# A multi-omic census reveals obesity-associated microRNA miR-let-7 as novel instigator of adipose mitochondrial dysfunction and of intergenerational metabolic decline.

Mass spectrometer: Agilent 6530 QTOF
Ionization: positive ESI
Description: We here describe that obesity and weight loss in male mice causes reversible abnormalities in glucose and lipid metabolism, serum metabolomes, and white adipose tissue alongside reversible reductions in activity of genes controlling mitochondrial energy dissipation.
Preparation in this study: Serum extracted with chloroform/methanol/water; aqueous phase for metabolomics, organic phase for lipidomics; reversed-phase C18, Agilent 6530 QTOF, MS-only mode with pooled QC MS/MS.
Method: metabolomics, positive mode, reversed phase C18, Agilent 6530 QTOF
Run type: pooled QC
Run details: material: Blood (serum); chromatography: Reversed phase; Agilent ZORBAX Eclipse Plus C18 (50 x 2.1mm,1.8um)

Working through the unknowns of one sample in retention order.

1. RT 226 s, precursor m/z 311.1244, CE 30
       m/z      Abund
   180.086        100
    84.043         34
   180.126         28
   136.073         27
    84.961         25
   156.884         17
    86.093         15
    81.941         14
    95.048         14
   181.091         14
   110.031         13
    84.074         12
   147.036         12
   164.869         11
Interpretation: Tentative composition C14H19N2O6+. This scan alone may not settle the call. Confidence 0.62.
Assigned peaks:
84.043: C4H6NO+
95.048: C6H7O+
180.086: C6H14NO5+ (loss of C8H5NO)
Ranked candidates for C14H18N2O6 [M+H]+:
Glutamyltyrosine, NC(CCC(=O)NC(Cc1ccc(O)cc1)C(=O)O)C(=O)O 0.13
alpha-Glutamyl-Tyrosine, NC(CCC(=O)O)C(=O)NC(Cc1ccc(O)cc1)C(=O)O 0.10
other 0.77

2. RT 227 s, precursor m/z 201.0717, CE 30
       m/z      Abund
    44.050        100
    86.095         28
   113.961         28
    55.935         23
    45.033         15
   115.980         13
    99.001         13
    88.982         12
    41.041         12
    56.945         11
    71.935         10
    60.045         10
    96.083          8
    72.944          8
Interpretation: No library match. No formula scored well. Low-mass fragments fit 60.045 C2H6NO+, 45.033 C2H5O+.

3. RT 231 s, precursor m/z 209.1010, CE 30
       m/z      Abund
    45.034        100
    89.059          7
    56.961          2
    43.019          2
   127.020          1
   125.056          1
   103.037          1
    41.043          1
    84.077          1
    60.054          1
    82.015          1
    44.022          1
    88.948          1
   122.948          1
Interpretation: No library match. Tentative formulas, best first: C8H17O6+ (score 0.87, explains 49%). If right, neutral C8H16O6, [M+H]+. Under C8H17O6+: assigned ions: 89.059 C4H9O2+, 45.034 C2H5O+.

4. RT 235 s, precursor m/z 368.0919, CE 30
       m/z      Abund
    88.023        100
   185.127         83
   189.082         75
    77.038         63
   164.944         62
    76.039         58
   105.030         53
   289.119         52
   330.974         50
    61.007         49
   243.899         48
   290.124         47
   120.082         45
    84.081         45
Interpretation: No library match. No formula scored well. Low-mass fragments fit 84.081 C5H10N+, 77.038 C6H5+, 76.039 C2H6NO2+. Possible markers: 84.081 (lysine or pipecolate immonium).

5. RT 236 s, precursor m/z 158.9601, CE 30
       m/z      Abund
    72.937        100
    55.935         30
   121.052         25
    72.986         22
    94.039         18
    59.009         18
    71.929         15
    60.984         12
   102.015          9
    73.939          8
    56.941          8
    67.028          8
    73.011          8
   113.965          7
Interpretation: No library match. No formula scored well. Neutral losses: H3PO4 to 60.984.

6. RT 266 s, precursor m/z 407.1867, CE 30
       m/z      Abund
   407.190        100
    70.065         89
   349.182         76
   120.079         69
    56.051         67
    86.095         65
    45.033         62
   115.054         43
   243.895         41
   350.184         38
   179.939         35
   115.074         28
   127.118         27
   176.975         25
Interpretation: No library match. No formula scored well. Low-mass fragments fit 86.095 C5H12N+, 70.065 C4H8N+, 56.051 C3H6N+, 45.033 C2H5O+. Possible markers: 86.095 (leucine or isoleucine immonium), 70.065 (proline immonium).

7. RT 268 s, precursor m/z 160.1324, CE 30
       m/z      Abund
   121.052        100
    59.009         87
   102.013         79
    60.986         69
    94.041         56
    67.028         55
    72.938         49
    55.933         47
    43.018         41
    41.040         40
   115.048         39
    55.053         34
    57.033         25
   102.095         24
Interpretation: Ion formula C8H18NO2+; adduct and structure open. Much of the strong signal is not assigned to this ion.

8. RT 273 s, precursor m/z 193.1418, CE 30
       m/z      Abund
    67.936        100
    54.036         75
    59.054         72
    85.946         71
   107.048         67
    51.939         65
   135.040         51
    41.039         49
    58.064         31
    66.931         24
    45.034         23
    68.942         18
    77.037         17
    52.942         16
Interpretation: Tentative composition C9H21O4+. This scan alone may not settle the call. Much of the strong signal is not assigned to this ion.

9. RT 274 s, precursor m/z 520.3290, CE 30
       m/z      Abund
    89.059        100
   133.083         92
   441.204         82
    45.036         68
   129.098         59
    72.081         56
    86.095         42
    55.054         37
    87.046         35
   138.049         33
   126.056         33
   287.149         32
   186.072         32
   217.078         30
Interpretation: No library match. No formula scored well. Low-mass fragments fit 89.059 C4H9O2+, 72.081 C4H10N+, 55.054 C4H7+. Possible markers: 89.059 (polyethylene glycol unit).

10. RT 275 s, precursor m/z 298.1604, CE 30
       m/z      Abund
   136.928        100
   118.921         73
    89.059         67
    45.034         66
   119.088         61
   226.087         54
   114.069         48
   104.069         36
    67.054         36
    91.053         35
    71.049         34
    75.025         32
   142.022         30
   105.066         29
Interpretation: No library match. No formula scored well. Low-mass fragments fit 104.069 C4H10NO2+, 89.059 C4H9O2+, 67.054 C5H7+, 45.034 C2H5O+. Possible markers: 89.059 (polyethylene glycol unit).

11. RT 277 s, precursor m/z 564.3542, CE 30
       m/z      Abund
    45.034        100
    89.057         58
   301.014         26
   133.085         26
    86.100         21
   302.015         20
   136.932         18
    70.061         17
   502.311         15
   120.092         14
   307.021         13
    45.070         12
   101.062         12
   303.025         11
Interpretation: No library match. No formula scored well. Low-mass fragments fit 45.070 C3H9+, 45.034 C2H5O+.

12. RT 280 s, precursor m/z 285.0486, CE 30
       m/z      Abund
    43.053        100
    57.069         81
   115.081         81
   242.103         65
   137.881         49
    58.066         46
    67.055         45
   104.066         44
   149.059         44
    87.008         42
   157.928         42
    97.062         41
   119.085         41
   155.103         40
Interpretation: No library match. No formula scored well. Low-mass fragments fit 87.008 C3H3O3+, 67.055 C5H7+, 58.066 C3H8N+, 57.069 C4H9+.

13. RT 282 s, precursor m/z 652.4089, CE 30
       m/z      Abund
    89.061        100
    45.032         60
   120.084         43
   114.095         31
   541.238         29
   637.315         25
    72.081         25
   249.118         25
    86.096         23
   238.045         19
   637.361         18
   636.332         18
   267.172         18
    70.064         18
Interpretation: Tentative composition C28H62NO15+. Much of the strong signal is not assigned to this ion.

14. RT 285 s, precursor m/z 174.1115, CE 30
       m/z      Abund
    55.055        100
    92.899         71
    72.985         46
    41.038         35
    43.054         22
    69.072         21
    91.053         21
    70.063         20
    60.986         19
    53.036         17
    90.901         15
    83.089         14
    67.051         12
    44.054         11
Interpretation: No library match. No formula scored well. Low-mass fragments fit 43.054 C3H7+, 41.038 C3H5+.

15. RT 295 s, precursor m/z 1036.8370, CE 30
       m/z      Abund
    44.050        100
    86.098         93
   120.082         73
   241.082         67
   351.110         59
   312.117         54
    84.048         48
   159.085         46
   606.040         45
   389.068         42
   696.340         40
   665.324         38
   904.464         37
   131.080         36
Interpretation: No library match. No formula scored well. Low-mass fragments fit 131.080 C5H11N2O2+, 86.098 C5H12N+, 44.050 C2H6N+. Possible markers: 86.098 (leucine or isoleucine immonium).

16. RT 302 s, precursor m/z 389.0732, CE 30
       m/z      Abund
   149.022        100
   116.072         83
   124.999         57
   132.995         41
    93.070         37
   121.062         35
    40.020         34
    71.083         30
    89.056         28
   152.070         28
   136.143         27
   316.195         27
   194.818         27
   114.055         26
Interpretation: Tentative composition C14H23KO8P+. Another ion of the same compound would help confirm this. Much of the strong signal is not assigned to this ion.

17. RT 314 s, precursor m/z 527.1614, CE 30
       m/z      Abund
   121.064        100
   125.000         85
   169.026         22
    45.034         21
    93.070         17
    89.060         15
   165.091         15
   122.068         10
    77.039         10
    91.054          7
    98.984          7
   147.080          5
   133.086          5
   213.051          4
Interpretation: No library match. No formula scored well. Low-mass fragments fit 93.070 C7H9+, 91.054 C7H7+, 89.060 C4H9O2+, 77.039 C6H5+, 45.034 C2H5O+. Possible markers: 89.060 (polyethylene glycol unit).

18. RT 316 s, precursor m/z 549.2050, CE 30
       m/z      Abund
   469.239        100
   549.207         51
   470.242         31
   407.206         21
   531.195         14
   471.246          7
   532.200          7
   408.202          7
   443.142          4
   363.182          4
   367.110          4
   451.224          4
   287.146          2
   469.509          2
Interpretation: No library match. No formula scored well. Neutral losses: H2O to 531.195, HPO3 to 469.239.

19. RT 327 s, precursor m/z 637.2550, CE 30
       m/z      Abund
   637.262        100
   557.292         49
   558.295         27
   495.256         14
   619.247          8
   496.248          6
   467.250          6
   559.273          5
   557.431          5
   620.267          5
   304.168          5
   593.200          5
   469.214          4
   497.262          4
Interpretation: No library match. No formula scored well. Neutral losses: H2O to 619.247, HPO3 to 557.292.

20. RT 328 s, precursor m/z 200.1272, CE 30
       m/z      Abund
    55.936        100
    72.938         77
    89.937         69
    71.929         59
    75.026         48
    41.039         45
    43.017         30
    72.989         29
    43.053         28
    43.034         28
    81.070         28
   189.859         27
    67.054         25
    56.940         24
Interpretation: Tentative composition C10H18NO3+. Much of the strong signal is not assigned to this ion. The spectrum may be mixed.

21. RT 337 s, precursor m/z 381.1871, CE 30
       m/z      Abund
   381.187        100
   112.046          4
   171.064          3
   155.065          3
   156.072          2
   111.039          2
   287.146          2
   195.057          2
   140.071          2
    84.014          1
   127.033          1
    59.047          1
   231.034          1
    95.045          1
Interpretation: Ion formula C18H30NaO7+; adduct and structure open. Another ion of the same compound would help confirm this.

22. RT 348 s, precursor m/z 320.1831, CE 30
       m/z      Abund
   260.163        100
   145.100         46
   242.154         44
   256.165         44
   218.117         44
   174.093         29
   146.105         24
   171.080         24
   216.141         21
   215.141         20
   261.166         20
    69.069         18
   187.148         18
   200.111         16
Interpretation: Tentative composition C18H26NO4+. Confidence 0.80.
Assigned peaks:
69.069: C5H9+
171.080: C12H11O+ (loss of C6H15NO3)
187.148: C14H19+ (loss of C4H7NO4)
218.117: C13H16NO2+ (loss of C5H10O2)
242.154: C16H20NO+ (loss of C2H6O3)
260.163: C16H22NO2+ (loss of C2H4O2)

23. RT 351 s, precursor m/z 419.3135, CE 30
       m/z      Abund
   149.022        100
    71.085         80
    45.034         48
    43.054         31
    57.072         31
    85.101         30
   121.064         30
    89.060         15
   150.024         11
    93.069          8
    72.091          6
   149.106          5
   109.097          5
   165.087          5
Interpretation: [M+H]+ of C26H42O4; a weak lead is Diisononyl phthalate, CC(C)CCCCCCOC(=O)c1ccccc1C(=O)OCCCCCCC(C)C or something close to it. Confidence 0.55.
Assigned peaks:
43.054: C3H7+
45.034: C2H5O+
71.085: C5H11+
85.101: C6H13+
93.069: C7H9+
121.064: C8H9O+
149.022: C8H5O3+
Ranked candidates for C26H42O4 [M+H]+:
Diisononyl phthalate, CC(C)CCCCCCOC(=O)c1ccccc1C(=O)OCCCCCCC(C)C 0.55
Bis(3,5,5-trimethylhexyl) phthalate, CC(CCOC(=O)c1ccccc1C(=O)OCCC(C)CC(C)(C)C)CC(C)(C)C 0.08
other 0.37

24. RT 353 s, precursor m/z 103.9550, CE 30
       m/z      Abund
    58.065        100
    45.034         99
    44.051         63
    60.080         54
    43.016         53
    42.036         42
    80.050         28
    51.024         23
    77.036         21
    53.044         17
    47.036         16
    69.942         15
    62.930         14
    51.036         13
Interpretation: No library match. No formula scored well.

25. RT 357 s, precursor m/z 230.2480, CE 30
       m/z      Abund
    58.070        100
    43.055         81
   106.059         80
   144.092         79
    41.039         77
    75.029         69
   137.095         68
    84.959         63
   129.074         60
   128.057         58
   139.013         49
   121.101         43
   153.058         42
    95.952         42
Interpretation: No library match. No formula scored well. Low-mass fragments fit 43.055 C3H7+.

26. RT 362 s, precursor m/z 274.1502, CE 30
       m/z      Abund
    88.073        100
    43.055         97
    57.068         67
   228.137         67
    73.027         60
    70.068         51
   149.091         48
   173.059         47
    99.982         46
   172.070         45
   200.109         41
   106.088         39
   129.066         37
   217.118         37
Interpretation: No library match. No formula scored well. Low-mass fragments fit 73.027 C3H5O2+, 43.055 C3H7+.

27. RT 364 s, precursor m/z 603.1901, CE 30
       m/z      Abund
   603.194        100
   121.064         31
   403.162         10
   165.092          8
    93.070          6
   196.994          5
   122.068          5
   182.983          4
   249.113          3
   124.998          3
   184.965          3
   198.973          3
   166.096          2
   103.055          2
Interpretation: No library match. No formula scored well. Low-mass fragments fit 103.055 C8H7+, 93.070 C7H9+.

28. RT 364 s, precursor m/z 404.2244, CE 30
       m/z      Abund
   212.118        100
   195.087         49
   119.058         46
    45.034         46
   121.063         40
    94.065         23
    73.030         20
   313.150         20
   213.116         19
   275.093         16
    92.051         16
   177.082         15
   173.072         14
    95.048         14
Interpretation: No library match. No formula scored well. Low-mass fragments fit 94.065 C6H8N+, 45.034 C2H5O+.

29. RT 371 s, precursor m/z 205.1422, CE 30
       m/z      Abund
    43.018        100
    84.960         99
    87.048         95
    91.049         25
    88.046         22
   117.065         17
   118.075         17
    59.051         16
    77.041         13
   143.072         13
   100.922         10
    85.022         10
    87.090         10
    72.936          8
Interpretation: Tentative composition C10H21O4+. Much of the strong signal is not assigned to this ion.
